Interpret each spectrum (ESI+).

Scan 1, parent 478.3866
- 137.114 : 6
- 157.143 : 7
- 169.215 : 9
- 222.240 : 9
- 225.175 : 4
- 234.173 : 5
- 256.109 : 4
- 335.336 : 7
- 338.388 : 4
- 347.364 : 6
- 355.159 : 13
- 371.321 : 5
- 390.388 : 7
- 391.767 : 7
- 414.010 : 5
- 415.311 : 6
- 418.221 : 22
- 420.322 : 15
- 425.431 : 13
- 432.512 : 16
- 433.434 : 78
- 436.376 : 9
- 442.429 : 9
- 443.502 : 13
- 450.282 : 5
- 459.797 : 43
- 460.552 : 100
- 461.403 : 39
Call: Tentative composition C29H52NO4+. This scan alone may not settle the call. Some main peaks are unassigned, so the spectrum may be mixed. Eluted at 75.1 min.

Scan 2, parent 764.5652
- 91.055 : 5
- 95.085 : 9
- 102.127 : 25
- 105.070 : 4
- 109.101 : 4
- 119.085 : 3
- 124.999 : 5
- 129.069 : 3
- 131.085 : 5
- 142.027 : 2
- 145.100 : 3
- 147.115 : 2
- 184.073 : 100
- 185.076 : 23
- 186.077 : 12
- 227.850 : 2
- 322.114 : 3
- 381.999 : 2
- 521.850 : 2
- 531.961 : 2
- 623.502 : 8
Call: Fragments with one fitting formula: 131.085 C10H11+, 102.127 C6H16N+, 95.085 C7H11+. Eluted at 74.9 min.

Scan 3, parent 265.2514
- 93.070 : 2 C7H9+ (C11H24O lost)
- 95.085 : 14 C7H11+ (C11H22O lost)
- 97.065 : 4 C6H9O+ (C12H24 lost)
- 97.101 : 15 C7H13+ (C11H20O lost)
- 99.080 : 1
- 107.085 : 4 C8H11+ (C10H22O lost)
- 109.101 : 11 C8H13+ (C10H20O lost)
- 111.080 : 7 C7H11O+ (C11H22 lost)
- 111.117 : 8 C8H15+ (C10H18O lost)
- 121.101 : 8 C9H13+ (C9H20O lost)
- 123.116 : 7 C9H15+ (C9H18O lost)
- 125.095 : 3 C8H13O+ (C10H20 lost)
- 125.132 : 2 C9H17+ (C9H16O lost)
- 135.116 : 11 C10H15+ (C8H18O lost)
- 137.132 : 4 C10H17+ (C8H16O lost)
- 139.111 : 2 C9H15O+ (C9H18 lost)
- 149.132 : 8 C11H17+ (C7H16O lost)
- 151.148 : 3 C11H19+ (C7H14O lost)
- 163.148 : 5 C12H19+ (C6H14O lost)
- 165.163 : 3 C12H21+ (C6H12O lost)
- 177.163 : 3 C13H21+ (C5H12O lost)
- 191.178 : 2 C14H23+ (C4H10O lost)
- 221.992 : 2
- 222.976 : 40
- 223.977 : 40
- 224.978 : 21
- 247.241 : 19 C18H31+ (H2O lost)
- 265.251 : 100 C18H33O+ (precursor)
Call: The ion is C18H33O+. Eluted at 74.3 min.

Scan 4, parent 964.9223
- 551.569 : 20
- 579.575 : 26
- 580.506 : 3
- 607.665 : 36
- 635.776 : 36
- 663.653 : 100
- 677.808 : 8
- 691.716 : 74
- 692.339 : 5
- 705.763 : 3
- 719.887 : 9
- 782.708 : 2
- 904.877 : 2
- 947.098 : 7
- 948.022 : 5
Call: Tentative composition C61H122NO6+. Eluted at 74.7 min.

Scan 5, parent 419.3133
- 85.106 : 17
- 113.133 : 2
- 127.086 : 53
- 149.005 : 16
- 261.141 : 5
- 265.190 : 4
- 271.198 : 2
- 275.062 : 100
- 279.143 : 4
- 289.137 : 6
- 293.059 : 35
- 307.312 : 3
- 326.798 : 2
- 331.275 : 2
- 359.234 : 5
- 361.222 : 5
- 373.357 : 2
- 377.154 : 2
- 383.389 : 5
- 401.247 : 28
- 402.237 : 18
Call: The ion is C26H43O4+. This scan alone may not settle the call. Some main peaks are unassigned, so the spectrum may be mixed. Eluted at 74.9 min.

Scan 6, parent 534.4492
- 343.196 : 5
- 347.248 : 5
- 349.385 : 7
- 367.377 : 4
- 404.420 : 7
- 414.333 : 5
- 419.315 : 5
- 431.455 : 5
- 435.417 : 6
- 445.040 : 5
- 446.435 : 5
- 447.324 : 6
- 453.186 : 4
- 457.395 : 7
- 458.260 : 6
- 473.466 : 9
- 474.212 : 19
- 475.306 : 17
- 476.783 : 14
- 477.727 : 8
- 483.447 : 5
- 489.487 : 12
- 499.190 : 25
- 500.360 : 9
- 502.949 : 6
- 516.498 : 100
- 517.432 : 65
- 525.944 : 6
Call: Tentative composition C33H60NO4+. Some main peaks are unassigned, so the spectrum may be mixed. Eluted at 74.8 min.

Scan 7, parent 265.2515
- 93.070 : 1
- 95.085 : 8 C7H11+ (C11H22O lost)
- 97.065 : 3 C6H9O+ (C12H24 lost)
- 97.101 : 10 C7H13+ (C11H20O lost)
- 107.085 : 2 C8H11+ (C10H22O lost)
- 109.101 : 6 C8H13+ (C10H20O lost)
- 111.080 : 4 C7H11O+ (C11H22 lost)
- 111.117 : 5 C8H15+ (C10H18O lost)
- 113.095 : 1
- 121.101 : 5 C9H13+ (C9H20O lost)
- 123.116 : 4 C9H15+ (C9H18O lost)
- 125.096 : 2 C8H13O+ (C10H20 lost)
- 125.132 : 1
- 135.116 : 7 C10H15+ (C8H18O lost)
- 137.132 : 3 C10H17+ (C8H16O lost)
- 139.111 : 2 C9H15O+ (C9H18 lost)
- 149.132 : 5 C11H17+ (C7H16O lost)
- 151.148 : 2 C11H19+ (C7H14O lost)
- 163.148 : 3 C12H19+ (C6H14O lost)
- 165.163 : 3 C12H21+ (C6H12O lost)
- 177.163 : 3 C13H21+ (C5H12O lost)
- 191.179 : 2 C14H23+ (C4H10O lost)
- 221.992 : 2
- 222.976 : 31
- 223.977 : 30
- 224.978 : 16
- 247.241 : 18 C18H31+ (H2O lost)
- 265.251 : 100 C18H33O+ (precursor)
Call: The ion is C18H33O+. Eluted at 75.3 min.

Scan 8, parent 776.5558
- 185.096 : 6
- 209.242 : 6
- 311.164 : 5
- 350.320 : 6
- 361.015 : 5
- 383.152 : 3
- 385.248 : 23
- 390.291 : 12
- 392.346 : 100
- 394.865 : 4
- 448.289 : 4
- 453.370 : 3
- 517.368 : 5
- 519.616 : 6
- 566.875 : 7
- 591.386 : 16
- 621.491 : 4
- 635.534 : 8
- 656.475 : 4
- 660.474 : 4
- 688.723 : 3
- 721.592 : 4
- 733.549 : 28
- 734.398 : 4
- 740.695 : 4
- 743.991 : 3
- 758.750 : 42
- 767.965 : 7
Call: Tentative composition C45H79NO7P+. Eluted at 74.7 min.

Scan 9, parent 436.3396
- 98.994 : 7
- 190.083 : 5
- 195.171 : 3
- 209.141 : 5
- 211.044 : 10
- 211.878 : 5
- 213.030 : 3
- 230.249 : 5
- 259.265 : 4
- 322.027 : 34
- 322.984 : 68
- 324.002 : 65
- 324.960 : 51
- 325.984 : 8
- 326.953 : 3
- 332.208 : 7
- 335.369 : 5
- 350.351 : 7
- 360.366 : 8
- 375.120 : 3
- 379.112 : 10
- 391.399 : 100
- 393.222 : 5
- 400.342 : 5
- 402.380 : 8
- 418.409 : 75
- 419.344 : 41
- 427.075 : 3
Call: Tentative composition C26H46NO4+. Some main peaks are unassigned, so the spectrum may be mixed. Eluted at 75.5 min.

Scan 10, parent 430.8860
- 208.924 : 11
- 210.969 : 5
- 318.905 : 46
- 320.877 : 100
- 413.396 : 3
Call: Likely inorganic or metal-containing ion. Eluted at 75.1 min.

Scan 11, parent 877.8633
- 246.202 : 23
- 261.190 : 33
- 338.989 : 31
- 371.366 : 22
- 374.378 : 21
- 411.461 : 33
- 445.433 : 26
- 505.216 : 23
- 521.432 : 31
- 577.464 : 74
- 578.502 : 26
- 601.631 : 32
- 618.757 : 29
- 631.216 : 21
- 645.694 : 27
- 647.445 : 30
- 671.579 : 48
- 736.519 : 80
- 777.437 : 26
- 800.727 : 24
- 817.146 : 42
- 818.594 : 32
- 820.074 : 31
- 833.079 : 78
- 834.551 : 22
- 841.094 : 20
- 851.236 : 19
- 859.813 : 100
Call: Tentative composition C56H113N2O4+. This ion alone may not settle the call. Eluted at 74.8 min.

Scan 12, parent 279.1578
- 95.085 : 22 C7H11+ (C9H12O4 lost)
- 109.101 : 29 C8H13+ (C8H10O4 lost)
- 111.081 : 9 C7H11O+ (C9H12O3 lost)
- 121.101 : 13 C9H13+ (C7H10O4 lost)
- 123.080 : 20 C8H11O+ (C8H12O3 lost)
- 123.117 : 17 C9H15+ (C7H8O4 lost)
- 135.081 : 9 C9H11O+ (C7H12O3 lost)
- 135.116 : 16 C10H15+ (C6H8O4 lost)
- 149.023 : 100 C8H5O3+ (C8H18O lost)
- 149.133 : 15 C11H17+ (C5H6O4 lost)
- 163.112 : 10
- 181.996 : 8
- 242.286 : 8
- 243.210 : 12
- 254.853 : 8
- 261.170 : 9
- 261.220 : 28
- 262.223 : 26
Call: Ion C16H23O4+, likely [M+H]+ of C16H22O4; structure open. Likely class: Benzene and substituted derivatives. This scan alone may not settle the call. Eluted at 74.4 min.

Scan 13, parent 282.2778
- 95.085 : 11 C7H11+ (C11H25NO lost)
- 97.065 : 4 C6H9O+ (C12H27N lost)
- 97.101 : 15 C7H13+ (C11H23NO lost)
- 100.075 : 7 C5H10NO+ (C13H26 lost)
- 107.085 : 4 C8H11+ (C10H25NO lost)
- 109.101 : 9 C8H13+ (C10H23NO lost)
- 111.080 : 6 C7H11O+ (C11H25N lost)
- 111.117 : 12 C8H15+ (C10H21NO lost)
- 114.091 : 11 C6H12NO+ (C12H24 lost)
- 121.101 : 8 C9H13+ (C9H23NO lost)
- 123.116 : 5 C9H15+ (C9H21NO lost)
- 125.096 : 6 C8H13O+ (C10H23N lost)
- 125.132 : 3 C9H17+ (C9H19NO lost)
- 128.107 : 10 C7H14NO+ (C11H22 lost)
- 135.116 : 13 C10H15+ (C8H21NO lost)
- 139.111 : 5 C9H15O+ (C9H21N lost)
- 142.122 : 7 C8H16NO+ (C10H20 lost)
- 149.132 : 12 C11H17+ (C7H19NO lost)
- 153.127 : 4 C10H17O+ (C8H19N lost)
- 156.138 : 5 C9H18NO+ (C9H18 lost)
- 163.148 : 8
- 170.153 : 4 C10H20NO+ (C8H16 lost)
- 177.163 : 6
- 184.169 : 4 C11H22NO+ (C7H14 lost)
- 191.179 : 4
- 247.241 : 36 C18H31+ (H2O + NH3 lost)
- 265.252 : 33 C18H33O+ (NH3 lost)
- 282.278 : 100 C18H36NO+ (precursor)
Call: A weak lead: FA 18:1 amide, C18H35NO, [M+H]+. Eluted at 75.2 min.

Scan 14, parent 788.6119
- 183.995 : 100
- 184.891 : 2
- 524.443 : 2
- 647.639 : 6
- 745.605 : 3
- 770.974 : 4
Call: Tentative composition C44H87NO8P+. This scan alone may not settle the call. Eluted at 75.2 min.

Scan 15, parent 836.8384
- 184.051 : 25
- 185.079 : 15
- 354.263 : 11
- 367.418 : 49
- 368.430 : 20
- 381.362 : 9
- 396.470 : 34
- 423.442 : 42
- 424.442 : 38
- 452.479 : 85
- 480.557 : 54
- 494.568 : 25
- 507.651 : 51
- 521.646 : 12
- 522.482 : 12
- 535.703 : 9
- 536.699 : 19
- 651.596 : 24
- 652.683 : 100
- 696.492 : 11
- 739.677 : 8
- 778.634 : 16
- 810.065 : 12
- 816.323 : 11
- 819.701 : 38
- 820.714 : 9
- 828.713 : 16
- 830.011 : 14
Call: Tentative composition C54H110NO4+. This scan alone may not settle the call. Some main peaks are unassigned, so the spectrum may be mixed. Eluted at 74.6 min.

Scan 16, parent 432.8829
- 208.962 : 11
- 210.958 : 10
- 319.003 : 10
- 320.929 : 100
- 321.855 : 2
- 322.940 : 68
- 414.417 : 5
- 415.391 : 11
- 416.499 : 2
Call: Likely inorganic or metal-containing ion. This scan alone may not settle the call. Eluted at 74.4 min.

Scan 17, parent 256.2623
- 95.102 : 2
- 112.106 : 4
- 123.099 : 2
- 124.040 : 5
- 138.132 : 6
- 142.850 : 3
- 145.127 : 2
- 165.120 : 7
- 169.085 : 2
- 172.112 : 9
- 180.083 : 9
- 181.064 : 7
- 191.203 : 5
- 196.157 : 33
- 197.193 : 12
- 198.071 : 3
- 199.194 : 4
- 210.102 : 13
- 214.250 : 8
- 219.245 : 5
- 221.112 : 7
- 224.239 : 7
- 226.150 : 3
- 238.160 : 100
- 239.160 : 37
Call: Tentative composition C16H34NO+. Eluted at 74.9 min.

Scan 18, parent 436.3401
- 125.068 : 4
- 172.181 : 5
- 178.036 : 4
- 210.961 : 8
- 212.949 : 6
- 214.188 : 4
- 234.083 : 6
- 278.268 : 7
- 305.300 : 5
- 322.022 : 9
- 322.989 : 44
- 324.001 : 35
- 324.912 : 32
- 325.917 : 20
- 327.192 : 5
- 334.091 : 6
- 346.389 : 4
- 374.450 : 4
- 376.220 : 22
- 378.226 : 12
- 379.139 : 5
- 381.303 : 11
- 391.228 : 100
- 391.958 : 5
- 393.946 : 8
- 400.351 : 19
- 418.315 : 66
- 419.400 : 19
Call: Tentative composition C26H46NO4+. Some main peaks are unassigned, so the spectrum may be mixed. Eluted at 74.4 min.

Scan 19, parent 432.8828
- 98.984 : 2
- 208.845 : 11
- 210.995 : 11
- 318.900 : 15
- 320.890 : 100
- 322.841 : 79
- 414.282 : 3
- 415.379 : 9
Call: Likely inorganic or metal-containing ion. This scan alone may not settle the call. Eluted at 75.5 min.

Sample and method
Species: Mus musculus
Instrument: LTQ Orbitrap Velos
Treatment: wild-type West Nile virus
Extract: MPLEx chloroform/methanol, lipid phase
Strain: C57BL/6J
Method: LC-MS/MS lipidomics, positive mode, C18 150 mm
Material: brain cortex
Time: 6 days
Study: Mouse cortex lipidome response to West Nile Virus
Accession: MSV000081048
